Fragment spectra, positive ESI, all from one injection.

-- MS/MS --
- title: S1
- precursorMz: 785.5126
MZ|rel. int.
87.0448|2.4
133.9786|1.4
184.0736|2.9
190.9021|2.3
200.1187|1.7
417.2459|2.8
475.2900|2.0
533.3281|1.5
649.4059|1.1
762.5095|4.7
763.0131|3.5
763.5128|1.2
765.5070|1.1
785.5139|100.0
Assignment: Mass differences fit HF to 765.5070. Low-mass fragments fit 87.0448 C4H7O2+. Retention time: 627 s.

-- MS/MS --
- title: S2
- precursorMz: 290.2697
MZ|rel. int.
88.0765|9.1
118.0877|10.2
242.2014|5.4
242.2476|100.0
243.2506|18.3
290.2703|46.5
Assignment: Formula candidates: C16H36NO3+ (score 0.17, explains 44%). Retention time: 348 s.

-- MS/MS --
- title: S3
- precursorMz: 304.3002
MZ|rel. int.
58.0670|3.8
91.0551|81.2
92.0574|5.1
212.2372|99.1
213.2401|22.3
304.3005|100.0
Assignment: Composition C21H38N+; not identified further. This scan alone may not settle the call. Retention time: 412 s.

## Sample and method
Source given for the study: food fermentation metagenome
MS platform: maXis
Preparation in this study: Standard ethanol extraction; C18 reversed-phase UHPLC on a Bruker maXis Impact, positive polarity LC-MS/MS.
Method: C18 RP-UHPLC, positive, maXis Impact
Food category: Cheese_cow_semi_hard_or_soft
Extract: ethanol
Material: washed cheese
Title: GFOP - Food - Plate7 cheese
Accession: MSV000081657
